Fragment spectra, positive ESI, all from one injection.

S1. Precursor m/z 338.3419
peaks = [(97.1018, 100, "C7H13+"), (83.0863, 95, "C6H11+"), (92.1054, 90), (338.3424, 78, "precursor"), (95.0861, 59, "C7H11+"), (109.1019, 57, "C8H13+"), (69.0709, 54, "C5H9+"), (81.0707, 54, "C6H9+"), (321.3153, 51), (121.1016, 49, "C9H13+"), (57.0708, 49, "C4H9+"), (135.1169, 48, "C10H15+"), (139.1112, 42), (55.0552, 41, "C4H7+"), (111.1172, 38, "C8H15+"), (324.6698, 33), (100.0764, 31, "C5H10NO+"), (294.9779, 30), (65.9044, 29), (70.9230, 28)]
ID: Tentatively the lipid FA 22:1 amide (C22H43NO, [M+H]+). Elutes at 219 s. CE 30.

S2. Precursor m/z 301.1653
peaks = [(99.0445, 100, "C5H7O2+"), (223.0041, 94), (107.0859, 84, "C8H11+"), (123.0805, 84, "C8H11O+"), (158.9481, 80), (109.0648, 73, "C7H9O+"), (88.0632, 69), (69.0712, 64, "C5H9+")]
ID: Ion formula probably C15H25O6+. This ion alone may not settle the call. Elutes at 227 s. CE 30.

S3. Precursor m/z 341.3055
peaks = [(95.0862, 100, "C7H11+"), (173.0961, 93), (71.0861, 81, "C5H11+"), (109.1016, 77, "C8H13+"), (57.0708, 74, "C4H9+"), (137.0970, 70, "C9H13O+"), (81.0705, 67, "C6H9+"), (83.0860, 64, "C6H11+"), (111.0809, 61, "C7H11O+"), (212.7645, 59), (193.2282, 57)]
ID: [M+H]+ of C21H40O3; a weak lead is methyl 9-oxoicosanoate, CCCCCCCCCCCC(=O)CCCCCCCC(=O)OC or something close to it. The spectrum may be mixed. Elutes at 223 s. CE 30.
Possible structures for C21H40O3 [M+H]+ (probability): methyl 9-oxoicosanoate, CCCCCCCCCCCC(=O)CCCCCCCC(=O)OC 0.15; methyl 2-oxoicosanoate, CCCCCCCCCCCCCCCCCCC(=O)C(=O)OC 0.04; methyl 7-oxoicosanoate, CCCCCCCCCCCCCC(=O)CCCCCC(=O)OC 0.03; none of these 0.78

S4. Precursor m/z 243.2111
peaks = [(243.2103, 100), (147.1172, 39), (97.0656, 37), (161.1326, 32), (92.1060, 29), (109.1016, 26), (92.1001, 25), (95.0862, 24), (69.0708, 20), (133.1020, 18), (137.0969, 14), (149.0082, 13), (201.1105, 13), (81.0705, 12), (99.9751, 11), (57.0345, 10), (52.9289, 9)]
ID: Fragments with one fitting formula: 147.1172 C11H15+, 133.1020 C10H13+, 109.1016 C8H13+, 95.0862 C7H11+, 81.0705 C6H9+, 69.0708 C5H9+. The spectrum may be mixed. Elutes at 224 s. CE 30.

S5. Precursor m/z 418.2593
peaks = [(191.1069, 100, "C12H15O2+"), (135.0802, 80), (88.1131, 73), (209.1178, 60, "C12H17O3+"), (206.2301, 16), (99.0447, 15, "C5H7O2+"), (173.0964, 15, "C12H13O+"), (384.9347, 14), (99.0722, 13), (82.9497, 13)]
ID: Composition C24H36NO5+; not identified further. Likely class: Benzene and substituted derivatives. A better scan would help confirm this. The spectrum may be mixed. Elutes at 221 s. CE 30.

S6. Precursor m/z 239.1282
peaks = [(123.0810, 100, "C8H11O+"), (102.1282, 99), (179.1066, 49), (137.0963, 46, "C9H13O+"), (109.0658, 33, "C7H9O+"), (109.1019, 32, "C8H13+"), (237.1664, 26), (175.1122, 26, "C12H15O+ (loss of CH2O2 + H2O)"), (113.0601, 26, "C6H9O2+"), (110.1513, 24), (135.9560, 24), (52.9530, 19)]
ID: Ion formula probably C13H19O4+. May be an in-source fragment. The spectrum may be mixed. Elutes at 225 s. CE 30.

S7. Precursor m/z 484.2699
peaks = [(209.1175, 100, "C12H17O3+"), (135.0805, 57, "C9H11O+"), (88.1128, 38, "C5H14N+"), (91.0549, 16, "C7H7+"), (102.1285, 16, "C6H16N+"), (469.0718, 8), (468.7940, 7), (72.0478, 7)]
ID: Ion formula probably C28H38NO6+. This ion alone may not settle the call. Elutes at 220 s. CE 30.

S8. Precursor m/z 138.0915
peaks = [(138.0915, 100, "precursor"), (110.0967, 1, "C7H12N+ (loss of CO)"), (96.0813, 1, "C6H10N+ (loss of C2H2O)"), (95.0737, 1), (120.0808, 1, "C8H10N+ (loss of H2O)")]
ID: C8H12NO+; most likely C8H11NO as [M+H]+. No structure assigned. Elutes at 221 s. CE 30.

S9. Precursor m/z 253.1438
peaks = [(113.0600, 100, "C6H9O2+"), (123.0806, 99, "C8H11O+"), (109.1014, 89, "C8H13+"), (95.0862, 72, "C7H11+"), (175.1124, 66, "C12H15O+ (loss of C2H6O3)"), (195.1024, 65, "C11H15O3+ (loss of C3H6O)"), (109.0655, 63, "C7H9O+"), (200.7708, 55), (92.1061, 52), (69.0707, 48, "C5H9+")]
ID: Ion formula probably C14H21O4+. The spectrum may be mixed. Elutes at 225 s. CE 30.

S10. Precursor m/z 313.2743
peaks = [(91.0549, 100, "C7H7+"), (109.1017, 85, "C8H13+"), (313.2747, 67, "precursor"), (185.0961, 61), (95.0862, 53, "C7H11+"), (83.0863, 51, "C6H11+"), (123.1170, 49, "C9H15+"), (92.1009, 49), (71.0865, 43, "C5H11+"), (57.0709, 38, "C4H9+"), (298.9533, 33), (130.8658, 32), (147.1174, 31, "C11H15+"), (84.9967, 28)]
ID: C19H37O3+; most likely C19H36O3 as [M+H]+. No structure assigned. The spectrum may be mixed. Elutes at 224 s. CE 30.

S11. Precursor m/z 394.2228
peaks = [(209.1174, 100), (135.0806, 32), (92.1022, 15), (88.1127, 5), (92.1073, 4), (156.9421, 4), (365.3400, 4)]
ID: Tentatively Bisphenol A bis(2,3-dihydroxypropyl) ether, CC(C)(c1ccc(OCC(O)CO)cc1)c1ccc(OCC(O)CO)cc1 (C21H28O6, [M+NH4]+). Elutes at 219 s. CE 30.

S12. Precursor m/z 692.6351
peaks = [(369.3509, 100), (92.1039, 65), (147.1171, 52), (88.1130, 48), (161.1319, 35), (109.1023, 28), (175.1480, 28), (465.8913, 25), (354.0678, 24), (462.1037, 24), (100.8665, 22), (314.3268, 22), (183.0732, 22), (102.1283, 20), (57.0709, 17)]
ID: Composition C47H82NO2+; not identified further. Elutes at 226 s. CE 30.

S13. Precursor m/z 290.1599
peaks = [(169.0862, 100, "C9H13O3+"), (205.9872, 79), (127.0758, 34, "C7H11O2+"), (109.0654, 21, "C7H9O+"), (167.1071, 19, "C10H15O2+"), (227.1280, 16), (111.0444, 16, "C6H7O2+"), (101.0600, 11, "C5H9O2+")]
ID: Ion formula probably C13H24NO6+. The call may need more than this one scan. Elutes at 220 s. CE 30.

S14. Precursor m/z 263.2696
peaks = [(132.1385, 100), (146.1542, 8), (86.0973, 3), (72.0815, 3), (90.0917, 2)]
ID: The ion at 132.1385 would be the monomer if this is a proton-bound dimer. Fragments with one fitting formula: 146.1542 C8H20NO+, 132.1385 C7H18NO+. Elutes at 225 s. CE 30.

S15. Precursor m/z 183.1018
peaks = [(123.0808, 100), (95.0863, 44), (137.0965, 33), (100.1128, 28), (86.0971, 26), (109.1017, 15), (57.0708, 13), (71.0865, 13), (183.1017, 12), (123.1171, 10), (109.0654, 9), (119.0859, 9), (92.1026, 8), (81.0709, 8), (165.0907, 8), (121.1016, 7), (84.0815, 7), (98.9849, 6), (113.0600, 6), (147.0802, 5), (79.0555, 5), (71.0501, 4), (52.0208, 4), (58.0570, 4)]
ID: Losses from the precursor: CH2O2 to 137.0965, C2H4O2 to 123.0808. Fragments with one fitting formula: 123.1171 C9H15+, 121.1016 C9H13+, 119.0859 C9H11+, 109.1017 C8H13+, 109.0654 C7H9O+, 95.0863 C7H11+, 81.0709 C6H9+, 71.0865 C5H11+, 57.0708 C4H9+. The spectrum may be mixed. Elutes at 220 s. CE 30.

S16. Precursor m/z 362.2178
peaks = [(101.0605, 100, "C5H9O2+"), (95.0864, 90, "C7H11+"), (194.7953, 87), (169.1225, 83, "C10H17O2+"), (53.0359, 63)]
ID: C17H32NO7+; most likely C17H28O7 as [M+NH4]+. No structure assigned. A better scan would help confirm this. Elutes at 224 s. CE 30.
Possible structures for C17H28O7 [M+NH4]+ (probability): [6-oxo-6-(2-prop-2-enoyloxyethoxy)hexyl] 6-hydroxyhexanoate, C=CC(=O)OCCOC(=O)CCCCCOC(=O)CCCCCO 0.38; none of these 0.62

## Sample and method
Source: Homo sapiens
Instrument: Thermo Q Exactive Orbitrap
Material: melanoma cells
Extract: methanol
Strain: A375
Method: positive ion mode, C18 reversed phase
Run details: chromatography: Reversed phase; Phenomenex Kinetex C18 (30 x 2.1mm,1.7 um)
Dataset: Ranolazine induced metabolic rewiring improves melanoma responses to targeted therapy and immunotherapy - lipidomics
Repository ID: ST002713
